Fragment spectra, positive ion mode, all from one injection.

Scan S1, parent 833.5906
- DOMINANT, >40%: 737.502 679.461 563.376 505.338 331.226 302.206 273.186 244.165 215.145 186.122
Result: No confident formula. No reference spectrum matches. It comes off at 8.6 min.

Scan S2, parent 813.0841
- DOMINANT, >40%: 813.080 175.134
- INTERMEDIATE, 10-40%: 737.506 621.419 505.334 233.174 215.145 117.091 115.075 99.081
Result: By mass alone: 117.091 C6H13O2+, 99.081 C6H11O+. No confident formula. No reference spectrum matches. It comes off at 8.5 min.

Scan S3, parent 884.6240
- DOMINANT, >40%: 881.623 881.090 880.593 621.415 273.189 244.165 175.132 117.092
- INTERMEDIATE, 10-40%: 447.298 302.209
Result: No confident formula. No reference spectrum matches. It comes off at 8.7 min.

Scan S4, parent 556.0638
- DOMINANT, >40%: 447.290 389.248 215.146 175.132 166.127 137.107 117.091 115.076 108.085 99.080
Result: By mass alone: 137.107 C8H13N2+, 117.091 C6H13O2+. No confident formula. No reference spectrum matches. It comes off at 8.6 min.

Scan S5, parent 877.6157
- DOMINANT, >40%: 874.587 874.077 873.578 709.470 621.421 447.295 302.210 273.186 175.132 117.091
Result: No confident formula. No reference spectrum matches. It comes off at 8.5 min.

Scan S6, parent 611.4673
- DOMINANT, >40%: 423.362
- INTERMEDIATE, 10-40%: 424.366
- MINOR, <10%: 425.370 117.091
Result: Likely formula C39H62O5 ([M+H]+, ion C39H63O5+). Likely class: Prenol lipids. A better scan would help confirm this. It comes off at 8.5 min.
Peak formulas, by exact mass: 117.091: C6H13O2+ | 423.362: C30H47O+

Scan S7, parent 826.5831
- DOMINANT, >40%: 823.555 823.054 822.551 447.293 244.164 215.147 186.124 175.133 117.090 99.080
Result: By mass alone: 99.080 C6H11O+. No confident formula. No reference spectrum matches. It comes off at 8.4 min.

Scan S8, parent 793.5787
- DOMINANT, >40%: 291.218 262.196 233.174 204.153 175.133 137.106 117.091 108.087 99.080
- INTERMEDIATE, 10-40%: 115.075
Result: By mass alone: 117.091 C6H13O2+, 99.080 C6H11O+. No confident formula. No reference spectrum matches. It comes off at 8.4 min.

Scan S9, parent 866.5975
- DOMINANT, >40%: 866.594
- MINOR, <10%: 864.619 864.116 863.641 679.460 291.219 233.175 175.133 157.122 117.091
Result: By mass alone: 157.122 C9H17O2+, 117.091 C6H13O2+. No confident formula. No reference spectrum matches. It comes off at 8.5 min.

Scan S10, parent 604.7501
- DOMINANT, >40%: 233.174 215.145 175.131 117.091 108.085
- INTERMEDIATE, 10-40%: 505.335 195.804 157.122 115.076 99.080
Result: By mass alone: 157.122 C9H17O2+, 117.091 C6H13O2+, 115.076 C6H11O2+. No confident formula. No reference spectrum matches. It comes off at 8.7 min.

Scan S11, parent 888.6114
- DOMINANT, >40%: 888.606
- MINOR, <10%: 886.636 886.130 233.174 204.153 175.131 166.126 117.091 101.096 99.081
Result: By mass alone: 117.091 C6H13O2+, 101.096 C6H13O+. No confident formula. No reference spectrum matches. It comes off at 8.5 min.

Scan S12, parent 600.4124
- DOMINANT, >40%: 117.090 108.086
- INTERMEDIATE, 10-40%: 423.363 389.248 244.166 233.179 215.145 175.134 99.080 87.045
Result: By mass alone: 99.080 C6H11O+. No confident formula. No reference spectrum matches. It comes off at 8.5 min.

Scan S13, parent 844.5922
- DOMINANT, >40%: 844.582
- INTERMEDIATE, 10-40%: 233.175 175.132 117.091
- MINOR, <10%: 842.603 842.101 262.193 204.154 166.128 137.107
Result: By mass alone: 137.107 C8H13N2+, 117.091 C6H13O2+. No confident formula. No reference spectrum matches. It comes off at 8.6 min.

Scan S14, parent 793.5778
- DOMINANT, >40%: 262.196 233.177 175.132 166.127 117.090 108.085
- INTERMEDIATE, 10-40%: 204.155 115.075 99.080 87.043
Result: By mass alone: 87.043 C4H7O2+. No confident formula. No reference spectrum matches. It comes off at 8.4 min.

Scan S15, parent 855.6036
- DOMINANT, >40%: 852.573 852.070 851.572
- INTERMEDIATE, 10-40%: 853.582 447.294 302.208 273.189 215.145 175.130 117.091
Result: By mass alone: 117.091 C6H13O2+. No confident formula. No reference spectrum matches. It comes off at 8.5 min.

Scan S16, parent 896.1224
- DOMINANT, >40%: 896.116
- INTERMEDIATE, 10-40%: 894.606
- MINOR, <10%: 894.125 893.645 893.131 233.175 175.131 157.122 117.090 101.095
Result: By mass alone: 157.122 C9H17O2+. No confident formula. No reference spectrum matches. It comes off at 8.7 min.

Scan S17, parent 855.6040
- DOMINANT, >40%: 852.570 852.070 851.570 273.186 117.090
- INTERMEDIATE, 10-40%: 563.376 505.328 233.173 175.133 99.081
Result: No confident formula. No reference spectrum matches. It comes off at 8.5 min.

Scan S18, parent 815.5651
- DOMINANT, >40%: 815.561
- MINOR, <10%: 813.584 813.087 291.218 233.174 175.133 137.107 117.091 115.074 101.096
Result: By mass alone: 137.107 C8H13N2+, 117.091 C6H13O2+, 101.096 C6H13O+. No confident formula. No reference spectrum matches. It comes off at 8.4 min.

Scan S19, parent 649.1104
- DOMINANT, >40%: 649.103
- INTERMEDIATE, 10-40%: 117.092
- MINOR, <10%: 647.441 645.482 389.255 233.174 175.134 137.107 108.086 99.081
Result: By mass alone: 137.107 C8H13N2+, 99.081 C6H11O+. No confident formula. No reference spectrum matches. It comes off at 8.6 min.

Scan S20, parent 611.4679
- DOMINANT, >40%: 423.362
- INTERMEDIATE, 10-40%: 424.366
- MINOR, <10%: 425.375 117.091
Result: Likely formula C39H62O5 ([M+H]+, ion C39H63O5+). Likely class: Prenol lipids. A better scan would help confirm this. It comes off at 8.5 min.
Peak formulas, by exact mass: 117.091: C6H13O2+ | 423.362: C30H47O+ | 425.375: C30H49O+

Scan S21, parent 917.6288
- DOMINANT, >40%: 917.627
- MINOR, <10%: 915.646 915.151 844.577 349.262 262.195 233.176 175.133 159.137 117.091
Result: By mass alone: 117.091 C6H13O2+. No confident formula. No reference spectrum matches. It comes off at 8.7 min.

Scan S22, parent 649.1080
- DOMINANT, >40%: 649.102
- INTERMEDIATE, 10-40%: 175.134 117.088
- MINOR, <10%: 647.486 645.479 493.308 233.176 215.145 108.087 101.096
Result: By mass alone: 101.096 C6H13O+. No confident formula. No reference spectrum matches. It comes off at 8.6 min.

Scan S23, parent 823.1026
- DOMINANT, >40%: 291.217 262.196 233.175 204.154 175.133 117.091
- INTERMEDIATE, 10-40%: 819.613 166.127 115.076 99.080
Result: By mass alone: 117.091 C6H13O2+, 99.080 C6H11O+. No confident formula. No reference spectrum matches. It comes off at 8.6 min.

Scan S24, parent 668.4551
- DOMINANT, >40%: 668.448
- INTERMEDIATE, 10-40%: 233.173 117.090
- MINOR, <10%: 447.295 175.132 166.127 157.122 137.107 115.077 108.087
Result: By mass alone: 157.122 C9H17O2+, 137.107 C8H13N2+. No confident formula. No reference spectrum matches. It comes off at 8.7 min.

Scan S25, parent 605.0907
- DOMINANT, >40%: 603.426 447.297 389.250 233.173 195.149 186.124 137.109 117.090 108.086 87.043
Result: No confident formula. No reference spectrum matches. It comes off at 8.7 min.

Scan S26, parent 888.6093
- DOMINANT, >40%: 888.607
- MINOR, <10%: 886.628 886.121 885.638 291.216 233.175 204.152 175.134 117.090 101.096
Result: By mass alone: 101.096 C6H13O+. No confident formula. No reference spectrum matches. It comes off at 8.5 min.

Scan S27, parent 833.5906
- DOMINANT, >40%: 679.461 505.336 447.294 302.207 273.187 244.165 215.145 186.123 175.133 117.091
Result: By mass alone: 117.091 C6H13O2+. No confident formula. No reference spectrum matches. It comes off at 8.6 min.

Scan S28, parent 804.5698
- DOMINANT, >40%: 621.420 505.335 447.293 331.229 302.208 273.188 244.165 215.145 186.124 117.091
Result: By mass alone: 117.091 C6H13O2+. No confident formula. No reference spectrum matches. It comes off at 8.4 min.

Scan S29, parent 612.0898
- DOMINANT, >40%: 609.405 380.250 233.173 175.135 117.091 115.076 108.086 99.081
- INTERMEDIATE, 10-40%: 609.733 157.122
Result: By mass alone: 157.122 C9H17O2+, 117.091 C6H13O2+, 115.076 C6H11O2+, 99.081 C6H11O+. Tentative formulas, best first: C17H26NO23+ (score 0.14, explains 49%). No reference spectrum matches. It comes off at 8.7 min.

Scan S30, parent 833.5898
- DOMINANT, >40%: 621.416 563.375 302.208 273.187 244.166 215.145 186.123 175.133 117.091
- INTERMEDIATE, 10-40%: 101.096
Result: By mass alone: 101.096 C6H13O+. No confident formula. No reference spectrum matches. It comes off at 8.6 min.

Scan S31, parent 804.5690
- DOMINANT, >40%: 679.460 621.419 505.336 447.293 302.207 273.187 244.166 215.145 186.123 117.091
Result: No confident formula. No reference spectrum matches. It comes off at 8.4 min.

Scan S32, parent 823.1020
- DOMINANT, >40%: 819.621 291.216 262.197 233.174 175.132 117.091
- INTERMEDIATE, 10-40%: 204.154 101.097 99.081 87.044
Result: By mass alone: 117.091 C6H13O2+, 99.081 C6H11O+, 87.044 C4H7O2+. No confident formula. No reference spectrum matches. It comes off at 8.6 min.

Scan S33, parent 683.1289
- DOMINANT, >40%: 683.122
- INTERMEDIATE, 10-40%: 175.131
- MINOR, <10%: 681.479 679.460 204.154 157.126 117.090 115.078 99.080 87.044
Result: By mass alone: 87.044 C4H7O2+. No confident formula. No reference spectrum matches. It comes off at 8.7 min.

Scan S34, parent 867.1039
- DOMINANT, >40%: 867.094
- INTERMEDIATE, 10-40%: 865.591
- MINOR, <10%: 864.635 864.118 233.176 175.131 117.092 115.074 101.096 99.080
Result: By mass alone: 101.096 C6H13O+, 99.080 C6H11O+. No confident formula. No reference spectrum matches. It comes off at 8.5 min.
